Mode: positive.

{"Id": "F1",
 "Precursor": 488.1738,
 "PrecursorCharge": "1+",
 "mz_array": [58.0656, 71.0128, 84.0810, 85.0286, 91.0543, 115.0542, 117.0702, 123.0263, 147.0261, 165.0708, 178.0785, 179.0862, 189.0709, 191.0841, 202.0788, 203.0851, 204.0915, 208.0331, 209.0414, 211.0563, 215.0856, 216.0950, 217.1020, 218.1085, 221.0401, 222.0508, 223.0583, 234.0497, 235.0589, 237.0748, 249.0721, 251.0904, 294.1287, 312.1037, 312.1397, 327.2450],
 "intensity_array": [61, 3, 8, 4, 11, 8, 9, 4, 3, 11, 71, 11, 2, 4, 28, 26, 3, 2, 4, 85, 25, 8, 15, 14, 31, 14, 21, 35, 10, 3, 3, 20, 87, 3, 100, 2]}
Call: Fragments with one fitting formula: 117.0702 C9H9+, 115.0542 C9H7+, 91.0543 C7H7+, 84.0810 C5H10N+, 58.0656 C3H8N+. It comes off at 9.1 min.

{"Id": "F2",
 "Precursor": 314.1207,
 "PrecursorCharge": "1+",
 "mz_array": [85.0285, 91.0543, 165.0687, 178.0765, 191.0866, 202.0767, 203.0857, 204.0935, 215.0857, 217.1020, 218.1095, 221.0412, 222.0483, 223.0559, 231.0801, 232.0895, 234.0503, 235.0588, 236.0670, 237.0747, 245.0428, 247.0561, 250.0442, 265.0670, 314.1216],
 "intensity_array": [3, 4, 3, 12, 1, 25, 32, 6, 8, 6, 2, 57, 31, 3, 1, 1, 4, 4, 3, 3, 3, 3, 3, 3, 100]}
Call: Fragments with one fitting formula: 91.0543 C7H7+, 85.0285 C4H5O2+. It comes off at 9.4 min.

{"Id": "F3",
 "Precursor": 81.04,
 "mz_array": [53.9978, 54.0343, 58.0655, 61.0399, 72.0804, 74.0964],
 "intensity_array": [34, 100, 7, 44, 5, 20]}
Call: No annotation. It comes off at 9.9 min.

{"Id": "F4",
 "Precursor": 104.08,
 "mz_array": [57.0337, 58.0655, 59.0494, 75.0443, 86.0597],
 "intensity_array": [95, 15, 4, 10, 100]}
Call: Unknown. It comes off at 11.7 min.

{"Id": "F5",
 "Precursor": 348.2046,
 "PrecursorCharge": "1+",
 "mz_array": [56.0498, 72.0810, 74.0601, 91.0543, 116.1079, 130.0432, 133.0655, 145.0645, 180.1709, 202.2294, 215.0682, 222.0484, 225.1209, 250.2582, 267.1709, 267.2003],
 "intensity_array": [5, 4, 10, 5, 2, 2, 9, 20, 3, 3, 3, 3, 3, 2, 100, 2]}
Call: Fragments with one fitting formula: 145.0645 C10H9O+, 74.0601 C3H8NO+. It comes off at 12.4 min.

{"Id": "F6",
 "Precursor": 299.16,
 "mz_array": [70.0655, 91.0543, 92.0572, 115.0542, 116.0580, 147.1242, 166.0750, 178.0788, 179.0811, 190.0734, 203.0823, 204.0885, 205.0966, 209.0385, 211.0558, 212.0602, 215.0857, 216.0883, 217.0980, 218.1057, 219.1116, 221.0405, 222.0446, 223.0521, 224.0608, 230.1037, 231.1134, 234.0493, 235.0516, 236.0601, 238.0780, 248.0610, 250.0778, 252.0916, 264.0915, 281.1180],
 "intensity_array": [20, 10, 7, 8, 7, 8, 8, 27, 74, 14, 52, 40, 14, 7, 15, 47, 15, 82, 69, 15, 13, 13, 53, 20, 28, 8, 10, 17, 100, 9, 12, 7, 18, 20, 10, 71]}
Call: Fragments with one fitting formula: 147.1242 C5H15N4O+, 115.0542 C9H7+, 91.0543 C7H7+, 70.0655 C4H8N+. It comes off at 12.5 min.

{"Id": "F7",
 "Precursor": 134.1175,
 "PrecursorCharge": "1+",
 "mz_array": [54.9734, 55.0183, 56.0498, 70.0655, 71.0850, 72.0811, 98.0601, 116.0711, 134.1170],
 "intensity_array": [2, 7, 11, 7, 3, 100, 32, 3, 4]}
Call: Fragments with one fitting formula: 72.0811 C4H10N+. It comes off at 12.9 min.

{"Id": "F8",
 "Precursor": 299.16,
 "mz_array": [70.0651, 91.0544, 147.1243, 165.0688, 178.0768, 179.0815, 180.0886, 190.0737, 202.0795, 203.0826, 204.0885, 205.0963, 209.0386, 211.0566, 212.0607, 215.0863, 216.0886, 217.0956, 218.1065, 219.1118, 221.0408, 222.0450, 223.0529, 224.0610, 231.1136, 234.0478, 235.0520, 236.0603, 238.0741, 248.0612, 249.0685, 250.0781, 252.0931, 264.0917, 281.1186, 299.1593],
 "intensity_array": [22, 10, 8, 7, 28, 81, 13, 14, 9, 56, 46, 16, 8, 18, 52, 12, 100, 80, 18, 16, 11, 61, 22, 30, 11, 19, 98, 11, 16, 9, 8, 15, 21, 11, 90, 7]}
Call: Fragments with one fitting formula: 147.1243 C5H15N4O+, 91.0544 C7H7+, 70.0651 C4H8N+. It comes off at 13.1 min.

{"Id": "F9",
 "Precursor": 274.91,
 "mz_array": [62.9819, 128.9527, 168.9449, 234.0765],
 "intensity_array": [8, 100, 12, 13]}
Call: Reads as inorganic or metal-containing ion. Confidence 0.80. It comes off at 13.6 min.

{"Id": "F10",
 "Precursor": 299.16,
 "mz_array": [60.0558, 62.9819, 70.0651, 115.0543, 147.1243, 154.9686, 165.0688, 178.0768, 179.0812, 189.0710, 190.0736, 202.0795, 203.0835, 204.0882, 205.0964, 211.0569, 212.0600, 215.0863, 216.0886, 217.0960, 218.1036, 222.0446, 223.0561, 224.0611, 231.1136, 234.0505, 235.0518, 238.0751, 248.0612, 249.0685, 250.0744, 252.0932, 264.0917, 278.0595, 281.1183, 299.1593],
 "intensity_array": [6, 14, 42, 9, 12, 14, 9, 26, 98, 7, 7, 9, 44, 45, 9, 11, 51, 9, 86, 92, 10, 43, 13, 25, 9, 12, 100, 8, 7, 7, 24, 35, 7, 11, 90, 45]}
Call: Fragments with one fitting formula: 147.1243 C5H15N4O+, 115.0543 C9H7+, 70.0651 C4H8N+. It comes off at 14.0 min.

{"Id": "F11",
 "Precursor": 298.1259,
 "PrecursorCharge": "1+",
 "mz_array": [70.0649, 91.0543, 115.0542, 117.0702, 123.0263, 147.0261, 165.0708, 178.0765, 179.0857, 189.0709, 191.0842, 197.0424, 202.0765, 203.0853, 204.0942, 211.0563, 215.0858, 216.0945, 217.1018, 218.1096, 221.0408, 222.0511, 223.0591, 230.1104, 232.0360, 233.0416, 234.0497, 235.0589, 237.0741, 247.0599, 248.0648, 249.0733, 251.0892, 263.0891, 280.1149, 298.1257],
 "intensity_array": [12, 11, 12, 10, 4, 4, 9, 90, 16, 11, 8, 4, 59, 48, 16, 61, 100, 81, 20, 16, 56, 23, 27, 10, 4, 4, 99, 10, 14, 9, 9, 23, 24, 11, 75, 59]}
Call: Fragments with one fitting formula: 117.0702 C9H9+, 115.0542 C9H7+, 91.0543 C7H7+, 70.0649 C4H8N+. It comes off at 14.1 min.

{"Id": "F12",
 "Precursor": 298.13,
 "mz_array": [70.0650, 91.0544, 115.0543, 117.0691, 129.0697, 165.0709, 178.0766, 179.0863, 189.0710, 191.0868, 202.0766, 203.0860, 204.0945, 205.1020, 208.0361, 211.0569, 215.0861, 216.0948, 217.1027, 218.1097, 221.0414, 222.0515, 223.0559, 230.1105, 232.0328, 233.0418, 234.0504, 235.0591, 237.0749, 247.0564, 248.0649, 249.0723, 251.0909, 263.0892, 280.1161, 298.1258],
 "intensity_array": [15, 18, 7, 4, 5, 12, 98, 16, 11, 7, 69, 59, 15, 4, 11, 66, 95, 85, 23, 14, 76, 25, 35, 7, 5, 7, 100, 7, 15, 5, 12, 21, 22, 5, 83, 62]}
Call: Fragments with one fitting formula: 129.0697 C10H9+, 115.0543 C9H7+, 91.0544 C7H7+, 70.0650 C4H8N+. It comes off at 14.9 min.

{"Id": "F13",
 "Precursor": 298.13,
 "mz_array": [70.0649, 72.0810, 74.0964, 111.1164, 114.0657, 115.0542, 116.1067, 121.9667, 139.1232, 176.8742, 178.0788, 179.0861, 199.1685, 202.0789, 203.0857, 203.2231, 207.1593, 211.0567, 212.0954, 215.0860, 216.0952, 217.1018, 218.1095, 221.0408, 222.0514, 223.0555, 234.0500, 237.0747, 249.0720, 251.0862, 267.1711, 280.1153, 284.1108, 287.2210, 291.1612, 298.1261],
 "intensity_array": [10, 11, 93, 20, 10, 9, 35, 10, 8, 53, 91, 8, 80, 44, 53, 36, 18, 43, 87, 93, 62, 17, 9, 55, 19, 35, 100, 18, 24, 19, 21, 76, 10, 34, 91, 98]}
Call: Fragments with one fitting formula: 139.1232 C8H15N2+, 116.1067 C6H14NO+, 115.0542 C9H7+, 111.1164 C8H15+, 74.0964 C4H12N+, 72.0810 C4H10N+, 70.0649 C4H8N+. It comes off at 15.4 min.

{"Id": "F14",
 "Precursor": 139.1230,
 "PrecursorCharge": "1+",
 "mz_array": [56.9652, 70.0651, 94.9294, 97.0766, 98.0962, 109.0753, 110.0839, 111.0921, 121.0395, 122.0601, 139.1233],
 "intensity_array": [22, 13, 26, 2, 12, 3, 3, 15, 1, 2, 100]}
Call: Fragments with one fitting formula: 111.0921 C6H11N2+, 98.0962 C6H12N+, 70.0651 C4H8N+. It comes off at 15.8 min.

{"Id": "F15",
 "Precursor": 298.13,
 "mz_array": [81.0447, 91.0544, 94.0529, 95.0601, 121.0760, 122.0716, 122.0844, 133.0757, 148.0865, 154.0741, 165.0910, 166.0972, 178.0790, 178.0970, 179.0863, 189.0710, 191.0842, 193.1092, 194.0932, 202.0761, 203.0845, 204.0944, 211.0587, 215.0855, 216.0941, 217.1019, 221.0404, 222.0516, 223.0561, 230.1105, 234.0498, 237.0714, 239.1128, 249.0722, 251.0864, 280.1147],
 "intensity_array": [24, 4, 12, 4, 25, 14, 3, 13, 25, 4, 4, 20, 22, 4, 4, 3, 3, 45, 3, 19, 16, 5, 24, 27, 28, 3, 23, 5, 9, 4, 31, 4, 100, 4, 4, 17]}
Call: Fragments with one fitting formula: 166.0972 C8H12N3O+, 148.0865 C8H10N3+, 133.0757 C8H9N2+, 122.0716 C6H8N3+, 121.0760 C7H9N2+, 81.0447 C4H5N2+. It comes off at 16.0 min.

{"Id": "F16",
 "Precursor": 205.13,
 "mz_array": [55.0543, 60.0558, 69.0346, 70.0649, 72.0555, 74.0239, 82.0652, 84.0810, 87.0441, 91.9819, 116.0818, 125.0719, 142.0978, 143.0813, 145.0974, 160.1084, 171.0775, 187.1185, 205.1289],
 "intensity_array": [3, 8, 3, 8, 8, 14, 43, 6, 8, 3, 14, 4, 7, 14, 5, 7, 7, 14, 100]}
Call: Fragments with one fitting formula: 160.1084 C6H14N3O2+, 145.0974 C6H13N2O2+, 143.0813 C6H11N2O2+, 142.0978 C6H12N3O+, 116.0818 C4H10N3O+, 84.0810 C5H10N+, 82.0652 C5H8N+, 74.0239 C2H4NO2+, 72.0555 C2H6N3+, 70.0649 C4H8N+, 55.0543 C4H7+. It comes off at 19.1 min.

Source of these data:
Organism or sample type: Homo sapiens
MS platform: Q Exactive
Study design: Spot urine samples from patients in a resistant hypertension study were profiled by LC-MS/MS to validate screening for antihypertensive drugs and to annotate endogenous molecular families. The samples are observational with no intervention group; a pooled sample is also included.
Run details: clinical group: resistant hypertension patients; material: urine; extract: chloroform/methanol/water (1:3:1); smoking: NonSmoker; method: pHILIC, Q Exactive, positive mode MS/MS
Project: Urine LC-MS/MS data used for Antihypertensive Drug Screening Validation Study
